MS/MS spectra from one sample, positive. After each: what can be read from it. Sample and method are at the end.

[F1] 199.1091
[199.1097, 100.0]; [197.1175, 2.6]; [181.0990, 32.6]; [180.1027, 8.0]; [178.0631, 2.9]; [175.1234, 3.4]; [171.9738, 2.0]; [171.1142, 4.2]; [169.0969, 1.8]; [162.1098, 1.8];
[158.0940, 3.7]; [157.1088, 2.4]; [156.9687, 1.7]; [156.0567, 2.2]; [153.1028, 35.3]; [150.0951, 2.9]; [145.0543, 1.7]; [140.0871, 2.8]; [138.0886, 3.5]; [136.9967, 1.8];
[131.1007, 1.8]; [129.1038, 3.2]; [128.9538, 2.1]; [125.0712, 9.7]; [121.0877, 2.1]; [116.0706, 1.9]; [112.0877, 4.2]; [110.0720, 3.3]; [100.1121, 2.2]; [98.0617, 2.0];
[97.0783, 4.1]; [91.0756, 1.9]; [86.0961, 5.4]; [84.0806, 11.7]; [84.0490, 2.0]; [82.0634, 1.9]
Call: Precursor loses H2O to 181.0990, CO to 171.1142, CH2O2 to 153.1028. Small ions: 153.1028 C8H13N2O+, 116.0706 C5H10NO2+, 100.1121 C6H14N+, 91.0756 C4H11O2+, 86.0961 C5H12N+, 84.0806 C5H10N+. Often a marker: 86.0961 (leucine or isoleucine immonium), 84.0806 (lysine or pipecolate immonium); isomers are possible. RT 0.6 min.

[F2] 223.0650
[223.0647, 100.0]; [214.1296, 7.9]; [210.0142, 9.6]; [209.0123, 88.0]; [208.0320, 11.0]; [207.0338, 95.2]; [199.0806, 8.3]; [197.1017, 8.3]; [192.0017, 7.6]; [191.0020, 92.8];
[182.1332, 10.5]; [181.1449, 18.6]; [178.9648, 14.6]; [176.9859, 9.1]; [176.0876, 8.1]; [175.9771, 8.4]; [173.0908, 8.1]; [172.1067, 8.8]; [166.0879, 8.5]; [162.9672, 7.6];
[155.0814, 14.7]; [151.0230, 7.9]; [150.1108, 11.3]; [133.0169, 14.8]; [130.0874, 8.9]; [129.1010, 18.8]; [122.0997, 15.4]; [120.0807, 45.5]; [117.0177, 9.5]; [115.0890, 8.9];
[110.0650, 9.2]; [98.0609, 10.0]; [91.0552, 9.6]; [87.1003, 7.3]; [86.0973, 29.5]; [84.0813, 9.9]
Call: Small ions: 120.0807 C8H10N+, 91.0552 C7H7+, 84.0813 C5H10N+. Often a marker: 120.0807 (phenylalanine immonium); isomers are possible. RT 0.7 min.

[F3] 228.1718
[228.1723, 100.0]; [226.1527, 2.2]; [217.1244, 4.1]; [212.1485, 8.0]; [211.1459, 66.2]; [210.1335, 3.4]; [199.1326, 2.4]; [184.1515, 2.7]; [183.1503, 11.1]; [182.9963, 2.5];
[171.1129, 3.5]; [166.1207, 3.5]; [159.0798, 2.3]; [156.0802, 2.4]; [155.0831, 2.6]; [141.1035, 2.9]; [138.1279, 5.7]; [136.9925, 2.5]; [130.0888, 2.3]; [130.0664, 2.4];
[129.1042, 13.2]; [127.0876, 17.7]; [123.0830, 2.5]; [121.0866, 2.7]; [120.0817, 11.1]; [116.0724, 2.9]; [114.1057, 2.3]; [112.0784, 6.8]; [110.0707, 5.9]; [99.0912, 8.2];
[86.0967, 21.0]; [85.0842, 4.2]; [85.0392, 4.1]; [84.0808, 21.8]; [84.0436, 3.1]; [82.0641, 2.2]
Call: Ion C11H22N3O2+, likely [M+H]+ of C11H21N3O2; structure open. RT 0.6 min.

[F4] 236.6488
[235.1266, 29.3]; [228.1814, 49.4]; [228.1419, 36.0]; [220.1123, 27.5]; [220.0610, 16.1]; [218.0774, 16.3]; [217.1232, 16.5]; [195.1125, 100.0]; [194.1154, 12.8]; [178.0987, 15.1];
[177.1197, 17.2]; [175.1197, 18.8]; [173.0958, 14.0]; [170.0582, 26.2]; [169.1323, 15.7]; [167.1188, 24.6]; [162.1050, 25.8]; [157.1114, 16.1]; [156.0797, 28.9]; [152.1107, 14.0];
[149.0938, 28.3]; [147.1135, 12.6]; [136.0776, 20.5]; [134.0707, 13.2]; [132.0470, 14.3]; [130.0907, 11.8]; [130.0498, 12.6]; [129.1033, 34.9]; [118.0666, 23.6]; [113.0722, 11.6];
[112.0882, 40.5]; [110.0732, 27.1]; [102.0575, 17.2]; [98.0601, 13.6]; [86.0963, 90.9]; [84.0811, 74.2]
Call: Unknown. RT 0.7 min.

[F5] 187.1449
[187.1451, 4.6] "C9H19N2O2+ precursor"; [170.0627, 3.5]; [162.0699, 2.3]; [154.0998, 3.9]; [147.1140, 31.3] "C6H15N2O2+"; [145.0832, 2.3]; [144.0809, 2.9]; [130.0865, 17.4] "C6H12NO2+"; [129.1041, 20.7]; [122.0374, 2.0];
[112.0897, 3.5]; [111.0877, 2.2]; [110.0660, 2.2]; [109.0632, 2.7]; [87.0997, 4.1]; [86.0969, 100.0] "C5H12N+"; [85.0832, 2.5]; [84.0811, 26.6] "C5H10N+"; [81.0686, 2.4]
Call: Composition C9H19N2O2+; not identified further. A better scan would help confirm this. RT 0.7 min.

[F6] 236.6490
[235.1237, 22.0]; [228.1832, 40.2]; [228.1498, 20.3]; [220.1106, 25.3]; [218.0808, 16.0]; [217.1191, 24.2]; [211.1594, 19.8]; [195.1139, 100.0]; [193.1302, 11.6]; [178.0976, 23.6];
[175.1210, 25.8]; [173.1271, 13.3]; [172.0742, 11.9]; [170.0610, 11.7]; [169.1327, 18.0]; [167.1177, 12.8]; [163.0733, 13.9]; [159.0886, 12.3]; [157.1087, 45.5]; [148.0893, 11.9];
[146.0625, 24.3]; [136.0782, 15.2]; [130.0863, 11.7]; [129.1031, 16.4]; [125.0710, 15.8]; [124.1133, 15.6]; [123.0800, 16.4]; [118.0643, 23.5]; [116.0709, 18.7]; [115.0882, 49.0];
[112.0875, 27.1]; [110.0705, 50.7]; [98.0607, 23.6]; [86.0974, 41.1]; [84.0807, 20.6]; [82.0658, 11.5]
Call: No annotation. RT 0.7 min.

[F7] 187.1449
[187.1465, 7.4] "C9H19N2O2+ precursor"; [180.1069, 2.3]; [170.0624, 3.1]; [166.0974, 3.7]; [165.1125, 2.8]; [156.1242, 2.5]; [154.0937, 3.3]; [152.1186, 2.6]; [147.1140, 35.8] "C6H15N2O2+"; [145.9376, 2.2];
[145.0610, 4.7]; [142.1232, 4.5] "C8H16NO+"; [132.0817, 3.6]; [130.0857, 17.8] "C6H12NO2+"; [129.1037, 16.5]; [121.0731, 2.1]; [120.0784, 3.2]; [119.8714, 3.1]; [117.9623, 2.1]; [113.0555, 2.2];
[109.0653, 4.7] "C7H9O+"; [87.1012, 11.1]; [86.0970, 100.0] "C5H12N+"; [85.0870, 3.3]; [84.0805, 41.7] "C5H10N+"; [84.0435, 3.1]
Call: Ion C9H19N2O2+, likely [M+H]+ of C9H18N2O2; structure open. RT 0.6 min.

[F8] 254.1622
[254.1627, 100.0] "C11H20N5O2+ precursor"; [244.1390, 1.4]; [239.1508, 2.1]; [239.1223, 2.9]; [238.1205, 37.4]; [237.1363, 2.6] "C11H17N4O2+"; [210.1237, 1.9]; [197.1298, 17.5] "C10H17N2O2+"; [196.1164, 9.1]; [195.1142, 65.2] "C10H15N2O2+";
[194.1294, 3.1] "C10H16N3O+"; [175.1193, 1.8]; [169.1338, 9.0] "C9H17N2O+"; [167.1182, 11.3] "C9H15N2O+"; [165.1405, 1.5]; [154.0748, 2.0]; [152.1094, 1.6]; [149.0727, 1.8]; [137.0474, 1.8]; [136.0758, 2.3];
[130.0849, 1.3]; [129.1042, 4.3]; [125.0711, 12.7] "C6H9N2O+"; [124.1130, 2.2]; [122.0969, 1.4]; [120.0828, 2.8]; [110.0710, 2.3]; [98.0604, 4.6] "C5H8NO+"; [86.0968, 5.3] "C5H12N+"; [84.0805, 4.8] "C5H10N+"
Call: Tentatively Verpacamide A, NC(N)=NCCCC1NC(=O)C2CCCN2C1=O or a related isomer (C11H19N5O2, [M+H]+). A better scan would help confirm this. RT 0.7 min.
Possible structures for C11H19N5O2 [M+H]+ (probability): Verpacamide A, NC(N)=NCCCC1NC(=O)C2CCCN2C1=O 0.55 | not listed 0.45

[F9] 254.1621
[254.1626, 100.0] "C11H20N5O2+ precursor"; [238.1227, 1.6]; [237.1378, 3.8]; [220.1107, 1.5]; [197.1266, 1.9]; [196.1172, 9.0]; [195.1139, 69.3] "C10H15N2O2+"; [194.1299, 8.3] "C10H16N3O+"; [168.1203, 1.4]; [167.1189, 20.0] "C9H15N2O+";
[154.0744, 2.1]; [137.0462, 3.5] "C5H5N4O+"; [136.0750, 2.1]; [129.1018, 3.1] "C6H13N2O+"; [126.0710, 1.4]; [125.0705, 15.3] "C6H9N2O+"; [122.0956, 1.9]; [112.0872, 1.8]; [110.0715, 2.3]; [98.0606, 9.6] "C5H8NO+";
[86.0966, 4.0] "C5H12N+"; [84.0809, 6.6] "C5H10N+"
Call: Tentatively Verpacamide A, NC(N)=NCCCC1NC(=O)C2CCCN2C1=O or a related isomer (C11H19N5O2, [M+H]+). Likely class: Carboxylic acids and derivatives. RT 0.6 min.
Possible structures for C11H19N5O2 [M+H]+ (probability): Verpacamide A, NC(N)=NCCCC1NC(=O)C2CCCN2C1=O 0.65 | not listed 0.35

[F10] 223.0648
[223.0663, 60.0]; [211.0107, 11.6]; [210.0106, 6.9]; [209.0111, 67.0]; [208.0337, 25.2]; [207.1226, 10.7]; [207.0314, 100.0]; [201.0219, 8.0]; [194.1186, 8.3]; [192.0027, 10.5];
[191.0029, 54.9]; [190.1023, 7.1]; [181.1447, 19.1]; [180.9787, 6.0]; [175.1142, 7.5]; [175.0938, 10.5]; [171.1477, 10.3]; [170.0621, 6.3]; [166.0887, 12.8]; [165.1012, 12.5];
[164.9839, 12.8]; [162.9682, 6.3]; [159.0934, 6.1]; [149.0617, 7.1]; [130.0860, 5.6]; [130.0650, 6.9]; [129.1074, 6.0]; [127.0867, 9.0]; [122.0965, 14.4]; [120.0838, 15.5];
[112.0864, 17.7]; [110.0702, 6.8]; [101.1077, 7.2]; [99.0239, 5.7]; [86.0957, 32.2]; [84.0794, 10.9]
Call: Small ions: 130.0650 C9H8N+, 122.0965 C8H12N+. RT 0.7 min.

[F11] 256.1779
[256.1785, 100.0] "C11H22N5O2+ precursor"; [239.1526, 4.1]; [239.1223, 5.8]; [238.1197, 48.8]; [237.1413, 1.5]; [223.0668, 1.1]; [222.1247, 1.8]; [198.1308, 4.5]; [197.1282, 37.2] "C10H17N2O2+"; [196.1457, 1.5];
[196.1175, 3.5]; [195.1140, 15.9] "C10H15N2O2+"; [181.0825, 1.2]; [175.1232, 1.7]; [170.1351, 1.3]; [169.1340, 16.1] "C9H17N2O+"; [167.1164, 2.4]; [157.1098, 1.1]; [156.0762, 1.2]; [152.1098, 5.4];
[151.1234, 1.6]; [137.0982, 1.2]; [136.0787, 1.7]; [129.1011, 1.2]; [127.0864, 4.9] "C6H11N2O+"; [127.0555, 1.2]; [125.0717, 3.7] "C6H9N2O+"; [124.1113, 2.4] "C8H14N+"; [120.0804, 1.0]; [114.0924, 1.3];
[113.0748, 1.0]; [110.0705, 1.5]; [99.0912, 1.2]; [98.0596, 5.2] "C5H8NO+"; [86.0970, 5.3] "C5H12N+"; [84.0817, 4.5] "C5H10N+"
Call: Ion C11H22N5O2+, likely [M+H]+ of C11H21N5O2; structure open. RT 0.7 min.
Possible structures for C11H21N5O2 [M+H]+ (probability): CC(C)C1NC(=O)C(CCCNC(=N)N)NC1=O (in silico) 0.17 | not listed 0.83

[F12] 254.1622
[254.1624, 100.0] "C11H20N5O2+ precursor"; [238.1234, 2.3]; [237.1347, 1.7]; [197.1309, 3.3]; [196.1160, 11.0]; [195.1144, 83.3] "C10H15N2O2+"; [194.1304, 8.5] "C10H16N3O+"; [168.1238, 2.4]; [167.1184, 21.8] "C9H15N2O+"; [166.1371, 1.9];
[156.0756, 2.0]; [137.0466, 2.9]; [129.1027, 3.1]; [126.0769, 1.8]; [125.0714, 18.4] "C6H9N2O+"; [122.0951, 2.3]; [110.0711, 2.4]; [99.0677, 1.8]; [98.0602, 7.5] "C5H8NO+"; [86.0968, 3.1];
[84.0811, 6.8] "C5H10N+"
Call: Tentatively Verpacamide A, NC(N)=NCCCC1NC(=O)C2CCCN2C1=O or a related isomer (C11H19N5O2, [M+H]+). Likely class: Carboxylic acids and derivatives. RT 0.6 min.
Possible structures for C11H19N5O2 [M+H]+ (probability): Verpacamide A, NC(N)=NCCCC1NC(=O)C2CCCN2C1=O 0.65 | not listed 0.35

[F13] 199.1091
[199.1078, 100.0] "C9H15N2O3+ precursor"; [194.9926, 2.4]; [183.1088, 2.8]; [182.0987, 4.2]; [181.0981, 49.4] "C9H13N2O2+"; [180.1006, 4.5]; [177.9791, 2.2]; [176.1236, 2.5]; [175.1190, 3.0]; [169.0960, 2.1];
[163.1149, 2.9]; [163.0894, 2.7]; [156.0775, 5.6]; [154.1051, 2.5]; [153.1048, 42.7]; [147.1126, 3.4]; [137.0729, 2.2]; [133.0777, 3.1]; [132.0829, 2.3]; [130.0894, 3.2];
[129.1039, 11.9]; [128.9565, 3.8]; [125.0720, 8.8] "C6H9N2O+"; [121.0801, 5.3]; [120.0796, 4.3]; [119.0707, 2.4] "C5H11O3+"; [116.0717, 3.7] "C5H10NO2+"; [112.0852, 2.6]; [110.0732, 7.9]; [109.0781, 3.3];
[102.0368, 3.1]; [98.0851, 2.2]; [91.0519, 3.3]; [86.0966, 5.4] "C5H12N+"; [84.0813, 9.0] "C5H10N+"; [83.0598, 2.3] "C4H7N2+"
Call: Ion C9H15N2O3+, likely [M+H]+ of C9H14N2O3; structure open. A better scan would help confirm this. RT 0.6 min.

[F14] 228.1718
[228.1719, 100.0] "C11H22N3O2+ precursor"; [226.1587, 4.4]; [217.1198, 6.8]; [212.1480, 12.1]; [211.1451, 40.4] "C11H19N2O2+"; [209.1356, 3.7]; [200.1422, 3.3]; [199.1155, 4.1]; [197.1218, 3.6]; [191.1108, 3.5];
[183.1497, 5.7] "C10H19N2O+"; [182.1452, 3.4]; [176.0962, 4.9]; [171.1114, 5.1]; [166.0878, 4.7]; [156.0772, 3.9] "C6H10N3O2+"; [147.1176, 6.3]; [141.1024, 6.4] "C7H13N2O+"; [138.1313, 5.8]; [129.1026, 22.3] "C6H13N2O+";
[128.0894, 5.0]; [127.0873, 12.5] "C6H11N2O+"; [121.0849, 3.1]; [120.0863, 7.4]; [114.1029, 5.9] "C5H12N3+"; [112.0847, 4.2]; [110.0742, 4.4]; [107.0481, 3.3]; [102.0518, 4.6]; [101.1070, 3.1] "C5H13N2+";
[100.1121, 3.5] "C6H14N+"; [100.0783, 3.2]; [99.0902, 6.2]; [87.1005, 5.2]; [86.0974, 52.1] "C5H12N+"; [84.0808, 31.0] "C5H10N+"
Call: Ion C11H22N3O2+, likely [M+H]+ of C11H21N3O2; structure open. RT 0.6 min.
Possible structures for C11H21N3O2 [M+H]+ (probability): CC(C)CC1NC(=O)C(CCCN)NC1=O (in silico) 0.06 | 3-(4-aminobutyl)-6-propan-2-ylpiperazine-2,5-dione, CC(C)C1NC(=O)C(CCCCN)NC1=O (in silico) 0.04 | not listed 0.90

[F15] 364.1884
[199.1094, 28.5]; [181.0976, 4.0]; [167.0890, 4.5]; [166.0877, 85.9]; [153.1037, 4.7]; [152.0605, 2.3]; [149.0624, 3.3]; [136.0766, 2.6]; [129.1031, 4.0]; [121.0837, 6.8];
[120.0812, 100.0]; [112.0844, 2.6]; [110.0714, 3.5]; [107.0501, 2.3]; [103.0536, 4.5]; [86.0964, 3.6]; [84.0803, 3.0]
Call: Ion C18H26N3O5+, likely [M+H]+ of C18H25N3O5; structure open. RT 0.7 min.

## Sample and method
Organism or sample type: Eggerthella lenta
Mass spectrometer: maXis
Preparation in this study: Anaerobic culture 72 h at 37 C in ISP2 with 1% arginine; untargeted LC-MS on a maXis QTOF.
Setting: anaerobic, 37 C
Time: 72 h
Medium: ISP2 with 1% arginine
Strain: ATCC25559
Method: maXis
Dataset: UCSF E lenta cultures of 30 isolates
MassIVE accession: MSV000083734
